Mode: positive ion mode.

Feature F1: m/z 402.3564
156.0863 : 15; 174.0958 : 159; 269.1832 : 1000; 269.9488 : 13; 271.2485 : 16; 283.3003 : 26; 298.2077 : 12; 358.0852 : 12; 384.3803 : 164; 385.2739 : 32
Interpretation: Composition C23H48NO4+; not identified further. This scan alone may not settle the call. Much of the strong signal is not assigned to this ion. RT 25.4 min.

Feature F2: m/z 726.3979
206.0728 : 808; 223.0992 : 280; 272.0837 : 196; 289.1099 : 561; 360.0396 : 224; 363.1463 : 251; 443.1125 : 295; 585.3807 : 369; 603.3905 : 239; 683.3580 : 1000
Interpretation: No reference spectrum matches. No formula scored well. Mass differences fit C2H8NO4P to 585.3807. RT 26.5 min.

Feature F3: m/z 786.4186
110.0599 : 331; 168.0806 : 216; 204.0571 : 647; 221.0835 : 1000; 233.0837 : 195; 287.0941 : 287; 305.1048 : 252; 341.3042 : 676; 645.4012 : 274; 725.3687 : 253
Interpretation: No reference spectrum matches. No formula scored well. Mass differences fit C2H8NO4P to 645.4012. Fragments with one fitting formula: 110.0599 C6H8NO+. RT 26.7 min.

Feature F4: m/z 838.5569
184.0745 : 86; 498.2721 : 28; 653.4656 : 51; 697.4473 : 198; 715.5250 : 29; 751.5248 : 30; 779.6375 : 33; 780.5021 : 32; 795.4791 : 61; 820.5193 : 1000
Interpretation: Ion formula probably C46H81NO10P+. RT 28.4 min.

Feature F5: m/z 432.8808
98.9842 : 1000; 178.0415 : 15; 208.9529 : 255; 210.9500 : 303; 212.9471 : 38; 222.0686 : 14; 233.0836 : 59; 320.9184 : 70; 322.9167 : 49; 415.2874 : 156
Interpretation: Likely inorganic or metal-containing ion. Confidence 0.80. RT 28.7 min.

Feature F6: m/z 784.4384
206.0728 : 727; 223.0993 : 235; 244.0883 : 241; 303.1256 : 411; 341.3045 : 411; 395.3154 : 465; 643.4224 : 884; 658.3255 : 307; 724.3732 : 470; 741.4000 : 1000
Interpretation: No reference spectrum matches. No formula scored well. Mass differences fit C2H8NO4P to 643.4224. RT 29.5 min.

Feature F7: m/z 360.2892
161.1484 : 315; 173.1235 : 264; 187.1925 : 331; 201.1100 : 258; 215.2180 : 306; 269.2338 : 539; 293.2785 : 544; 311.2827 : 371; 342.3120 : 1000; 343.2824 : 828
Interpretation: Ion formula probably C23H38NO2+. This scan alone may not settle the call. Much of the strong signal is not assigned to this ion. RT 29.7 min.

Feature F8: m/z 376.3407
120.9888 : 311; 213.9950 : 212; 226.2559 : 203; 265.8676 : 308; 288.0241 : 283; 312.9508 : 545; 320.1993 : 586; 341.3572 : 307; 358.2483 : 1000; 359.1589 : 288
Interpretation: Ion formula probably C21H46NO4+. Much of the strong signal is not assigned to this ion. RT 29.8 min.

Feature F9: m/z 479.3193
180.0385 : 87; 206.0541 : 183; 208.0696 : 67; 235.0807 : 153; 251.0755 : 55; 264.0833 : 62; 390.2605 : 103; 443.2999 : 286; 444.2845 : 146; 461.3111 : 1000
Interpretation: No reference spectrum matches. Candidate ion formulas, none certain: C23H44N4NaO5+, score 0.21. Mass differences fit H2O to 461.3111, H2O + NH3 to 444.2845, 2 H2O to 443.2999. RT 29.9 min.

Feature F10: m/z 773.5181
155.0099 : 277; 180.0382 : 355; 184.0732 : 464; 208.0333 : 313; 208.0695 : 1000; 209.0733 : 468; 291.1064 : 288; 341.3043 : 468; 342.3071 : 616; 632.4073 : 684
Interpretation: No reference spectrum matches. No formula scored well. RT 30.7 min.

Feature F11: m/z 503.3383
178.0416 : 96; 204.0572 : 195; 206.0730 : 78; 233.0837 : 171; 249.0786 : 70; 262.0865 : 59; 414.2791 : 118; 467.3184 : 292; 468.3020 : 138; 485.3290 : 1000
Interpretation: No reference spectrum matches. Candidate ion formulas, none certain: C30H48ClN2O2+, score 0.47. Mass differences fit H2O to 485.3290, H2O + NH3 to 468.3020, 2 H2O to 467.3184. RT 31.3 min.

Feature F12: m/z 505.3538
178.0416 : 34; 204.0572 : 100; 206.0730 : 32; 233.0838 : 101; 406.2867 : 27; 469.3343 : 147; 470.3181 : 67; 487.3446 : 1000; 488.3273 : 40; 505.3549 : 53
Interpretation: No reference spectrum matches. Candidate ion formulas, none certain: C30H50ClN2O2+, score 0.20; C31H45N4O2+, score 0.19. Mass differences fit H2O to 487.3446, 2 H2O to 469.3343. RT 33.0 min.

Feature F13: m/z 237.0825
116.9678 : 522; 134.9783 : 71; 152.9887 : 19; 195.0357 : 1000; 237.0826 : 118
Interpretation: Probably not a sample metabolite as such: calcium adduct ion, CaC8H21O3S+. Confidence 0.93. RT 33.0 min.

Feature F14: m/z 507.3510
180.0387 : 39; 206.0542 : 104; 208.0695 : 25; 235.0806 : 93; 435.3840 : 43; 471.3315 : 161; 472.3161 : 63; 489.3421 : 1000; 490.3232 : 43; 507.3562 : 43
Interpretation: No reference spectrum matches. Candidate ion formulas, none certain: C25H48N4NaO5+, score 0.09. Mass differences fit H2O to 489.3421, 2 H2O to 471.3315. RT 33.3 min.

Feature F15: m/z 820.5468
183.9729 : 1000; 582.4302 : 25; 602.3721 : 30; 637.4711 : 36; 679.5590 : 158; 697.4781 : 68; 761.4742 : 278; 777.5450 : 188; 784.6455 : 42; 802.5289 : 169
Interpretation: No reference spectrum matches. No formula scored well. Mass differences fit HNCO to 777.5450, C3H9N to 761.4742. RT 33.4 min.

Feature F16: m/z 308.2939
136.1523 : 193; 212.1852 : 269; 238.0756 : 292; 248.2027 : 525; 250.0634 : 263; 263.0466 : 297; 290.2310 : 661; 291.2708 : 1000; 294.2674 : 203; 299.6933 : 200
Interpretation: Ion formula probably C20H38NO+. RT 33.6 min.

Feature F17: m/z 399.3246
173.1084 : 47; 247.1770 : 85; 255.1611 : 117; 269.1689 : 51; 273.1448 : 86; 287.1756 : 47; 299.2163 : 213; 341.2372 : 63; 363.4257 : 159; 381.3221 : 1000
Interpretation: Ion formula probably C27H43O2+. This scan alone may not settle the call. Much of the strong signal is not assigned to this ion. RT 33.7 min.

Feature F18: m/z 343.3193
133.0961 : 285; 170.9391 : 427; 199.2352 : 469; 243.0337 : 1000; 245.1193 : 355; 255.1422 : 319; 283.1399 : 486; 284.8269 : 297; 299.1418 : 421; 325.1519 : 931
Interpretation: Ion formula probably C21H43O3+. This ion alone may not settle the call. Much of the strong signal is not assigned to this ion. RT 34.8 min.

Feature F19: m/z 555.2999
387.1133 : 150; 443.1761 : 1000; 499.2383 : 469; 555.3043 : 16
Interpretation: C36H44O3P+; most likely C36H43O3P as [M+H]+. No structure assigned. Likely class: Benzene and substituted derivatives. Confidence 0.86. RT 36.5 min.
Peak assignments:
- 387.1133 C24H20O3P+
- 443.1761 C28H28O3P+
- 499.2383 C32H36O3P+ (loss of C4H8)
- 555.3043 precursor

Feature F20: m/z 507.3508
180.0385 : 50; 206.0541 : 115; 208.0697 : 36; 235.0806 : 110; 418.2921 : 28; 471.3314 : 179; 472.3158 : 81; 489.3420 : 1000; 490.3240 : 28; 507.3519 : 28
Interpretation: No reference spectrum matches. Candidate ion formulas, none certain: C25H48N4NaO5+, score 0.09. Mass differences fit H2O to 489.3420, 2 H2O to 471.3314. RT 37.5 min.

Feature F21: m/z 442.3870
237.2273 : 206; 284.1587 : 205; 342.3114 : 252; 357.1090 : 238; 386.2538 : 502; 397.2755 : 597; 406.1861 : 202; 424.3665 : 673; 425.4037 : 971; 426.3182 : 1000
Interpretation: Ion formula probably C26H52NO4+. RT 38.0 min.

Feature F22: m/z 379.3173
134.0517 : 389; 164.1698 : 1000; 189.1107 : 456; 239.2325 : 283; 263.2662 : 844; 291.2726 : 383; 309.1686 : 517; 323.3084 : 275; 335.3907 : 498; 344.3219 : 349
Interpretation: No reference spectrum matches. No formula scored well. RT 39.1 min.

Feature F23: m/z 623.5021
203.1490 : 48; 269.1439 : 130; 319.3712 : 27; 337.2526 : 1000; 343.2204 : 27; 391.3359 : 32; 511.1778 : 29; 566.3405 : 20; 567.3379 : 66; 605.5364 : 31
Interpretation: C41H67O4+; most likely C41H68O5 as [M+H-H2O]+. No structure assigned. Likely class: Glycerolipids. This scan alone may not settle the call. Confidence 0.86. RT 39.5 min.
Peak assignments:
- 337.2526 C24H33O+

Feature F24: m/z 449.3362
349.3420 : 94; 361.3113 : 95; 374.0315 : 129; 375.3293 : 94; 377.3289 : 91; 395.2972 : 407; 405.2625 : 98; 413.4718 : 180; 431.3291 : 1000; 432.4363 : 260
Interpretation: Ion formula probably C26H45N2O4+. RT 40.0 min.

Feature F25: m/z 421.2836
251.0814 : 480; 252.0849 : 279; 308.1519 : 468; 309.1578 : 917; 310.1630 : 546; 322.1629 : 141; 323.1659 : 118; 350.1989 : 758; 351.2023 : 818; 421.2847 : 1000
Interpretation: Composition C27H37N2O2+; not identified further. This scan alone may not settle the call. RT 40.1 min.

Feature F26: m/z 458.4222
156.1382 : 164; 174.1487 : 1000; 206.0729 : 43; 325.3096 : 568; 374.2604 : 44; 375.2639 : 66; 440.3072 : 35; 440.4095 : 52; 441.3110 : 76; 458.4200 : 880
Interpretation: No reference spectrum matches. No formula scored well. Fragments with one fitting formula: 174.1487 C9H20NO2+, 156.1382 C9H18NO+. RT 40.3 min.

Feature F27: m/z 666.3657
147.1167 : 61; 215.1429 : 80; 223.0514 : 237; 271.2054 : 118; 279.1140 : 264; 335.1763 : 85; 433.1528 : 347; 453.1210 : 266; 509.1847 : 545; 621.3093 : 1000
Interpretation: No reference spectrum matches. No formula scored well. Mass differences fit C2H7N to 621.3093. Fragments with one fitting formula: 147.1167 C11H15+. RT 41.1 min.

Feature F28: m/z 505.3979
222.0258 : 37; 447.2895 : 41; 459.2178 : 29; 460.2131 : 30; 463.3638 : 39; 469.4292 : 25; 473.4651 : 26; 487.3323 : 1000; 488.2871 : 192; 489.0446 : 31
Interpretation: Ion formula probably C30H53N2O4+. This scan alone may not settle the call. Much of the strong signal is not assigned to this ion. RT 42.0 min.

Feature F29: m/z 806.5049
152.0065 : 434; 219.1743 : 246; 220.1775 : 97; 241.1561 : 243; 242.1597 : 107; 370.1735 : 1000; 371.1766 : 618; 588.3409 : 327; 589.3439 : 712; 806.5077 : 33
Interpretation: C48H69N3NaO6+; most likely C48H69N3O6 as [M+Na]+. No structure assigned. Likely class: Benzene and substituted derivatives. Confidence 0.76. RT 43.5 min.
Candidates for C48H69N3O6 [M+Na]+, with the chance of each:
- Irganox 3114, CC(C)(C)c1cc(Cn2c(=O)n(Cc3cc(C(C)(C)C)c(O)c(C(C)(C)C)c3)c(=O)n(Cc3cc(C(C)(C)C)c(O)c(C(C)(C)C)c3)c2=O)cc(C(C)(C)C)c1O: 0.30
- CC(C)Cc1cc(Cn2c(=O)n(Cc3cc(CC(C)C)c(O)c(C(C)(C)C)c3)c(=O)n(Cc3cc(CC(C)C)c(O)c(C(C)(C)C)c3)c2=O)cc(C(C)(C)C)c1O: 0.03
- other: 0.67
Peak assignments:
- 152.0065 C3H3N3NaO3+
- 219.1743 C15H23O+
- 241.1561 C15H22NaO+
- 370.1735 C18H25N3NaO4+
- 806.5077 precursor

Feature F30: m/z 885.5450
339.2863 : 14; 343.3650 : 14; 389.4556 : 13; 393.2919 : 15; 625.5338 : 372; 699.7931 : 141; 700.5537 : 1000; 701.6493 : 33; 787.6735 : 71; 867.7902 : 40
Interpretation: C47H82O13P+; most likely C47H81O13P as [M+H]+. No structure assigned. This scan alone may not settle the call. Confidence 0.76. RT 45.0 min.
Peak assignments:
- 700.5537 C44H77O4P+•

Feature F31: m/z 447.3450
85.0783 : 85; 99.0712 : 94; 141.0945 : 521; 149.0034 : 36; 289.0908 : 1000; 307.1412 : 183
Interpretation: Ion formula probably C28H47O4+. Much of the strong signal is not assigned to this ion. RT 45.5 min.

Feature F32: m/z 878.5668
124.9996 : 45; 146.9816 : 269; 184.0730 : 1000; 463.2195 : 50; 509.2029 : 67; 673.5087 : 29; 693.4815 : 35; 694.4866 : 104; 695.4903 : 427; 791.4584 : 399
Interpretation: Likely the lipid PC 44:12 (C52H80NO8P, [M+H]+). Confidence 0.86. RT 46.5 min.
Peak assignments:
- 124.9996 C2H6O4P+
- 184.0730 C5H15NO4P+

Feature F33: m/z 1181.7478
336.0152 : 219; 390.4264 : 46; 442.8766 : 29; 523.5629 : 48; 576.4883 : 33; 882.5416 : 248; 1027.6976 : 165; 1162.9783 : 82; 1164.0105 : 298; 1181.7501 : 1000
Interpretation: Ion formula probably C59H109N2O21+. Confidence 0.56. RT 47.0 min.
Candidates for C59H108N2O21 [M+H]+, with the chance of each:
- CCCCC=CCCCCCCC(=O)NC(COC1OC(CO)C(OC2OC(CO)C(O)C(OC3(C(=O)O)CC(O)C(NC(C)=O)C(C(O)C(O)CO)O3)C2O)C(O)C1O)C(O)CCCCCCCCCCCCCCCCCCCC: 0.11
- GM3 d18:1/18:0, CCCCCCCCCCCCCC=CC(O)C(COC1OC(CO)C(OC2OC(CO)C(O)C(OC3(C(=O)O)CC(O)C(NC(C)=O)C(C(O)C(O)CO)O3)C2O)C(O)C1O)NC(=O)CCCCCCCCCCCCCCCCC: 0.05
- GM3 d18:0/18:1, CCCCCCC=CCCCCCCCCCC(=O)NC(COC1OC(CO)C(OC2OC(CO)C(O)C(OC3(C(=O)O)CC(O)C(NC(C)=O)C(C(O)C(O)CO)O3)C2O)C(O)C1O)C(O)CCCCCCCCCCCCCCC: 0.04
- GM3 d20:1/16:0, CCCCCCCCCCCCCCCC=CC(O)C(COC1OC(CO)C(OC2OC(CO)C(O)C(OC3(C(=O)O)CC(O)C(NC(C)=O)C(C(O)C(O)CO)O3)C2O)C(O)C1O)NC(=O)CCCCCCCCCCCCCCC: 0.04
- GM3 d20:0/16:1, CCCCCCCCCC=CCCCCC(=O)NC(COC1OC(CO)C(OC2OC(CO)C(O)C(OC3(C(=O)O)CC(O)C(NC(C)=O)C(C(O)C(O)CO)O3)C2O)C(O)C1O)C(O)CCCCCCCCCCCCCCCCC: 0.03
- other: 0.73
Peak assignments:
- 882.5416 C43H80NO17+
- 1181.7501 precursor

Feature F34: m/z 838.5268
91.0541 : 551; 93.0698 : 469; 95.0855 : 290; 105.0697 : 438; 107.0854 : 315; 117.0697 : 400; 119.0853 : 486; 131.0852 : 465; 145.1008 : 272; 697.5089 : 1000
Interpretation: Composition C49H75NO8P+; not identified further. What was isolated is the M+2 isotope of that ion. Confidence 0.91. RT 47.1 min.

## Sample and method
Sample origin: Mus musculus
Instrument: LTQ Orbitrap Velos
Preparation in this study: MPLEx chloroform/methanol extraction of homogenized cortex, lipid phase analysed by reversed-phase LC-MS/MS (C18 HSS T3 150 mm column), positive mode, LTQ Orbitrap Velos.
This injection: extract: MPLEx chloroform/methanol, lipid phase; strain: C57BL/6J; method: LC-MS/MS lipidomics, positive mode, C18 150 mm; time: 1 days; material: brain cortex; treatment: mock (PBS)
Data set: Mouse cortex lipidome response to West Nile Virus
